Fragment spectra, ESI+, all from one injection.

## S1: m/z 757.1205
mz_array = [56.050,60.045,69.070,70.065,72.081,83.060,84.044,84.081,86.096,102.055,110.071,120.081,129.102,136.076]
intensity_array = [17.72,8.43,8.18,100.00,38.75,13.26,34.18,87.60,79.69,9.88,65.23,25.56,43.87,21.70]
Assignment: Fragments with one fitting formula: 136.076 C8H10NO+, 129.102 C6H13N2O+, 120.081 C8H10N+, 110.071 C5H8N3+, 102.055 C4H8NO2+, 86.096 C5H12N+, 84.081 C5H10N+, 84.044 C4H6NO+, 83.060 C4H7N2+, 72.081 C4H10N+, 70.065 C4H8N+, 69.070 C5H9+, 60.045 C2H6NO+, 56.050 C3H6N+. Possible markers: 136.076 (tyrosine immonium), 120.081 (phenylalanine immonium), 110.071 (histidine immonium). No formula scored well. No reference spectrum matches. Elutes at 6.1 min.

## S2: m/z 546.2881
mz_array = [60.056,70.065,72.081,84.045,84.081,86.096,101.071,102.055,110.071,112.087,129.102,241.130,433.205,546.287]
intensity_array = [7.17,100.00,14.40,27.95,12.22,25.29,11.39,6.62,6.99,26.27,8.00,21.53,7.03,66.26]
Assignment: C22H40N7O9+; most likely C22H39N7O9 as [M+H]+. No structure assigned. This scan alone may not settle the call. Confidence 0.84. Elutes at 1.8 min.
Peaks: 546.287: C22H40N7O9+ (precursor) | 433.205: C16H29N6O8+ | 241.130: C10H17N4O3+ | 129.102: C6H13N2O+ | 112.087: C5H10N3+ | 110.071: C5H8N3+ | 102.055: C4H8NO2+ | 101.071: C4H9N2O+ | 86.096: C5H12N+ | 84.081: C5H10N+ | 84.045: C4H6NO+ | 72.081: C4H10N+ | 70.065: C4H8N+

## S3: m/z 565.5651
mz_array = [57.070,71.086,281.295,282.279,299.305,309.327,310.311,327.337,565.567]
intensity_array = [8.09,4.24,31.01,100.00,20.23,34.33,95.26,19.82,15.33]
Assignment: Likely N-[2-(hexadecanoylamino)ethyl]octadecanamide, CCCCCCCCCCCCCCCCCC(=O)NCCNC(=O)CCCCCCCCCCCCCCC or a close isomer (C36H72N2O2, [M+H]+). Confidence 0.73. Elutes at 4.4 min.
Peaks: 565.567: C36H73N2O2+ (precursor) | 327.337: C20H43N2O+ | 310.311: C20H40NO+ | 309.327: C20H41N2+ | 299.305: C18H39N2O+ | 282.279: C18H36NO+ | 281.295: C18H37N2+ | 71.086: C5H11+ | 57.070: C4H9+
Ranked candidates for C36H72N2O2 [M+H]+: N-[2-(hexadecanoylamino)ethyl]octadecanamide, CCCCCCCCCCCCCCCCCC(=O)NCCNC(=O)CCCCCCCCCCCCCCC 0.73 | something else 0.27

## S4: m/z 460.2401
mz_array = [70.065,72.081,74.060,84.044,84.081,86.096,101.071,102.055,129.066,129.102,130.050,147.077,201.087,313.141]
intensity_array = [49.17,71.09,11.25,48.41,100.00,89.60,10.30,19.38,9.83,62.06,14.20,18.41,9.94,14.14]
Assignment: C19H34N5O8+; most likely C19H33N5O8 as [M+H]+. No structure assigned. Confidence 0.88. Elutes at 1.7 min.
Peaks: 313.141: C17H19N3O3+• | 201.087: C8H13N2O4+ | 147.077: C5H11N2O3+ | 130.050: C5H8NO3+ | 129.102: C6H13N2O+ | 129.066: C5H9N2O2+ | 102.055: C4H8NO2+ | 101.071: C4H9N2O+ | 86.096: C5H12N+ | 84.081: C5H10N+ | 84.044: C4H6NO+ | 74.060: C3H8NO+ | 72.081: C4H10N+ | 70.065: C4H8N+

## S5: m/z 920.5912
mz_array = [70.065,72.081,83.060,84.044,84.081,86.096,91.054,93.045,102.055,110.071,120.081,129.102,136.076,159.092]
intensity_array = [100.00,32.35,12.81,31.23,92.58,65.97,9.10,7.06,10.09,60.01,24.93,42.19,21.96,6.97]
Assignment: Fragments with one fitting formula: 159.092 C10H11N2+, 136.076 C8H10NO+, 129.102 C6H13N2O+, 120.081 C8H10N+, 110.071 C5H8N3+, 102.055 C4H8NO2+, 93.045 C5H5N2+, 91.054 C7H7+, 86.096 C5H12N+, 84.081 C5H10N+, 84.044 C4H6NO+, 83.060 C4H7N2+, 72.081 C4H10N+, 70.065 C4H8N+. Possible markers: 136.076 (tyrosine immonium), 120.081 (phenylalanine immonium), 110.071 (histidine immonium). No formula scored well. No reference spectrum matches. Elutes at 6.2 min.

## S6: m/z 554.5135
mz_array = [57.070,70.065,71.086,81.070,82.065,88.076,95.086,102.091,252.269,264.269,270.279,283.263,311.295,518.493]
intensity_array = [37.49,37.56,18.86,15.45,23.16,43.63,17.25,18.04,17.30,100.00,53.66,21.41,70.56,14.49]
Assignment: C34H68NO4+; most likely C34H67NO4 as [M+H]+. No structure assigned. Confidence 0.98. Elutes at 3.9 min.
Peaks: 518.493: C34H64NO2+ | 311.295: C20H39O2+ | 283.263: C18H35O2+ | 270.279: C17H36NO+ | 264.269: C18H34N+ | 252.269: C17H34N+ | 102.091: C5H12NO+ | 95.086: C7H11+ | 88.076: C4H10NO+ | 82.065: C5H8N+ | 81.070: C6H9+ | 71.086: C5H11+ | 70.065: C4H8N+ | 57.070: C4H9+

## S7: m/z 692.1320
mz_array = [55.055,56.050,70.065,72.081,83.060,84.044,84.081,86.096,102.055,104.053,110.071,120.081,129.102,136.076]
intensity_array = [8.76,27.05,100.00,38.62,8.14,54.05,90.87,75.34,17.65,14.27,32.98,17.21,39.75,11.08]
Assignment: Fragments with one fitting formula: 136.076 C8H10NO+, 129.102 C6H13N2O+, 120.081 C8H10N+, 110.071 C5H8N3+, 102.055 C4H8NO2+, 86.096 C5H12N+, 84.081 C5H10N+, 84.044 C4H6NO+, 83.060 C4H7N2+, 72.081 C4H10N+, 70.065 C4H8N+, 56.050 C3H6N+, 55.055 C4H7+. Possible markers: 120.081 (phenylalanine immonium), 110.071 (histidine immonium), 86.096 (leucine or isoleucine immonium). No formula scored well. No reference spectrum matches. Elutes at 6.0 min.

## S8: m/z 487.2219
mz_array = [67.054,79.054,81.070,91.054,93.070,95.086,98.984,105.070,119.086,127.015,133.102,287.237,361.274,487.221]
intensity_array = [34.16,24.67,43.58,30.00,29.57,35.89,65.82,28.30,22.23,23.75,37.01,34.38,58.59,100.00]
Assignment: Fragments with one fitting formula: 133.102 C10H13+, 119.086 C9H11+, 105.070 C8H9+, 95.086 C7H11+, 93.070 C7H9+, 91.054 C7H7+, 81.070 C6H9+, 79.054 C6H7+, 67.054 C5H7+. Possible markers: 91.054 (benzyl or tropylium). No formula scored well. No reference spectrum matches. Elutes at 3.8 min.

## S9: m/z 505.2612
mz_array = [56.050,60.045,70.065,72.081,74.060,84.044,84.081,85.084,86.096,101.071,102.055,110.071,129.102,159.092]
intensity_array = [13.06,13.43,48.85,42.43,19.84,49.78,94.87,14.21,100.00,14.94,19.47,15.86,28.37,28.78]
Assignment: Fragments with one fitting formula: 159.092 C10H11N2+, 129.102 C6H13N2O+, 110.071 C5H8N3+, 102.055 C4H8NO2+, 101.071 C4H9N2O+, 86.096 C5H12N+, 84.081 C5H10N+, 84.044 C4H6NO+, 74.060 C3H8NO+, 72.081 C4H10N+, 70.065 C4H8N+, 60.045 C2H6NO+, 56.050 C3H6N+. Possible markers: 159.092 (tryptophan immonium), 110.071 (histidine immonium), 86.096 (leucine or isoleucine immonium). Ranked ion formulas (unconfirmed): C19H41N2O13+ (92% of fragment height); C20H37N6O9+ (93% of fragment height). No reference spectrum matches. Elutes at 1.2 min.

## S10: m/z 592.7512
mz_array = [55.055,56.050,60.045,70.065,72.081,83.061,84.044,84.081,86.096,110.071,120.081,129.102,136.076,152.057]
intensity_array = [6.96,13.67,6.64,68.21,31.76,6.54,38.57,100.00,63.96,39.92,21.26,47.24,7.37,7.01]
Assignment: Fragments with one fitting formula: 136.076 C8H10NO+, 129.102 C6H13N2O+, 120.081 C8H10N+, 110.071 C5H8N3+, 86.096 C5H12N+, 84.081 C5H10N+, 84.044 C4H6NO+, 83.061 C4H7N2+, 72.081 C4H10N+, 70.065 C4H8N+, 60.045 C2H6NO+, 56.050 C3H6N+, 55.055 C4H7+. Possible markers: 120.081 (phenylalanine immonium), 110.071 (histidine immonium), 86.096 (leucine or isoleucine immonium). No formula scored well. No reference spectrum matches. Elutes at 6.2 min.

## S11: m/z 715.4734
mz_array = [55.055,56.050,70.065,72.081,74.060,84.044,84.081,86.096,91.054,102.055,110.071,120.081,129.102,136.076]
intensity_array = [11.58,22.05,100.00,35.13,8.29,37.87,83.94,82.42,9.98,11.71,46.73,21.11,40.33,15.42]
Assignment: Fragments with one fitting formula: 136.076 C8H10NO+, 129.102 C6H13N2O+, 120.081 C8H10N+, 110.071 C5H8N3+, 102.055 C4H8NO2+, 91.054 C7H7+, 86.096 C5H12N+, 84.081 C5H10N+, 84.044 C4H6NO+, 74.060 C3H8NO+, 72.081 C4H10N+, 70.065 C4H8N+, 56.050 C3H6N+, 55.055 C4H7+. Possible markers: 136.076 (tyrosine immonium), 120.081 (phenylalanine immonium), 110.071 (histidine immonium). Ranked ion formulas (unconfirmed): C37H67N2O11+ (90% of fragment height). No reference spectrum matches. Elutes at 6.0 min.

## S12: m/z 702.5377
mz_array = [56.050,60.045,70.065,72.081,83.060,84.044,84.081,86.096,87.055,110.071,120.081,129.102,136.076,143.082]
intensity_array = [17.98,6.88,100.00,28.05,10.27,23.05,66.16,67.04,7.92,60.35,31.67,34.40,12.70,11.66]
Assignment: Fragments with one fitting formula: 143.082 C6H11N2O2+, 136.076 C8H10NO+, 129.102 C6H13N2O+, 120.081 C8H10N+, 110.071 C5H8N3+, 87.055 C3H7N2O+, 86.096 C5H12N+, 84.081 C5H10N+, 84.044 C4H6NO+, 83.060 C4H7N2+, 72.081 C4H10N+, 70.065 C4H8N+, 60.045 C2H6NO+, 56.050 C3H6N+. Possible markers: 120.081 (phenylalanine immonium), 110.071 (histidine immonium), 86.096 (leucine or isoleucine immonium). Ranked ion formulas (unconfirmed): C36H72N5O8+ (100% of fragment height). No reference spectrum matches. Elutes at 6.0 min.

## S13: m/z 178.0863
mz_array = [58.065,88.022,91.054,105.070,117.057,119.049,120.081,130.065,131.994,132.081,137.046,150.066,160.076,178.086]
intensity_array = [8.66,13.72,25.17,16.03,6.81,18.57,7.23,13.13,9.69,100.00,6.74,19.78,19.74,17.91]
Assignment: Ion formula C10H12NO2+; adduct and structure open. This scan alone may not settle the call. Confidence 0.97. Elutes at 5.8 min.
Peaks: 178.086: C10H12NO2+ (precursor) | 160.076: C10H10NO+ | 132.081: C9H10N+ | 130.065: C9H8N+ | 120.081: C8H10N+ | 119.049: C8H7O+ | 105.070: C8H9+ | 91.054: C7H7+ | 58.065: C3H8N+

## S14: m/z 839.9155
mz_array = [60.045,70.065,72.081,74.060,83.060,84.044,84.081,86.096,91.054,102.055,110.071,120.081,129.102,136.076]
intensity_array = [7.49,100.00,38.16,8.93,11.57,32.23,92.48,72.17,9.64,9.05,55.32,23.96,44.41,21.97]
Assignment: Fragments with one fitting formula: 136.076 C8H10NO+, 129.102 C6H13N2O+, 120.081 C8H10N+, 110.071 C5H8N3+, 102.055 C4H8NO2+, 91.054 C7H7+, 86.096 C5H12N+, 84.081 C5H10N+, 84.044 C4H6NO+, 83.060 C4H7N2+, 74.060 C3H8NO+, 72.081 C4H10N+, 70.065 C4H8N+, 60.045 C2H6NO+. Possible markers: 136.076 (tyrosine immonium), 120.081 (phenylalanine immonium), 110.071 (histidine immonium). No formula scored well. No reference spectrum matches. Elutes at 6.1 min.

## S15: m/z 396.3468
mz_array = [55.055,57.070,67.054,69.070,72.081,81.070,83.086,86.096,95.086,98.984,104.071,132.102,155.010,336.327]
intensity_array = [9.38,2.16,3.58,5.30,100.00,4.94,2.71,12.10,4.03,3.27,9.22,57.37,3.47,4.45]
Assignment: Likely the lipid FA 18:1 amide of leucine (C24H45NO3, [M+H]+). Confidence 0.73. Elutes at 3.5 min.
Peaks: 336.327: C22H42NO+ | 132.102: C6H14NO2+ | 104.071: C4H10NO2+ | 95.086: C7H11+ | 86.096: C5H12N+ | 81.070: C6H9+ | 72.081: C4H10N+ | 69.070: C5H9+ | 55.055: C4H7+

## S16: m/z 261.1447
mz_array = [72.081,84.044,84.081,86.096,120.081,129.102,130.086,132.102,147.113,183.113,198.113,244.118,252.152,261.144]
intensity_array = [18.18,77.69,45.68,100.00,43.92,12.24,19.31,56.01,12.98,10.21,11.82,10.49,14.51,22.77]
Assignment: Tentatively gamma-Glutamylleucine, CC(C)CC(NC(=O)CCC(N)C(=O)O)C(=O)O or a related isomer (C11H20N2O5, [M+H]+). Confidence 0.53. Elutes at 2.0 min.
Peaks: 261.144: C11H21N2O5+ (precursor) | 244.118: C11H18NO5+ | 198.113: C10H16NO3+ | 183.113: C9H15N2O2+ | 147.113: C6H15N2O2+ | 132.102: C6H14NO2+ | 130.086: C6H12NO2+ | 129.102: C6H13N2O+ | 120.081: C8H10N+ | 86.096: C5H12N+ | 84.081: C5H10N+ | 84.044: C4H6NO+ | 72.081: C4H10N+
Ranked candidates for C11H20N2O5 [M+H]+: gamma-Glutamylleucine, CC(C)CC(NC(=O)CCC(N)C(=O)O)C(=O)O 0.53 | gamma-Glu-Ile, CCC(C)C(NC(=O)CCC(N)C(=O)O)C(=O)O 0.15 | 2-[[(4S)-4-amino-4-carboxybutanoyl]amino]hexanoic acid, CCCCC(NC(=O)CCC(N)C(=O)O)C(=O)O 0.08 | something else 0.24

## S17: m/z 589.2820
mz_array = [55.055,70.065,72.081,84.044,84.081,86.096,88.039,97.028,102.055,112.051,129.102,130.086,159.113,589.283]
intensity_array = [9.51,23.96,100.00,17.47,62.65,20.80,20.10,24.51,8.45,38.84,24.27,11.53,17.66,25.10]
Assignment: Fragments with one fitting formula: 159.113 C7H15N2O2+, 130.086 C6H12NO2+, 129.102 C6H13N2O+, 112.051 C4H6N3O+, 102.055 C4H8NO2+, 97.028 C5H5O2+, 88.039 C3H6NO2+, 86.096 C5H12N+, 84.081 C5H10N+, 84.044 C4H6NO+, 72.081 C4H10N+, 70.065 C4H8N+, 55.055 C4H7+. Possible markers: 86.096 (leucine or isoleucine immonium), 84.081 (lysine or pipecolate immonium), 84.044 (glutamate or glutamine fragment). No formula scored well. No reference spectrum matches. Elutes at 1.2 min.

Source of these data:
Species: Mus musculus
Instrument: Q Exactive
Preparation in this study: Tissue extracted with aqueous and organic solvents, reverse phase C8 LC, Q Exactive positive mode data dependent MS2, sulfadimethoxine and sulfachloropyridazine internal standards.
Distance from anus: 50 cm
Time: 89 days post infection
Health: Chagas disease
Treatment: Trypanosoma cruzi infection
Setting: duodenum
Method: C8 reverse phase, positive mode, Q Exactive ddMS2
Material: small intestine tissue
Data set: Mice GIMap Small-Intestine Positive
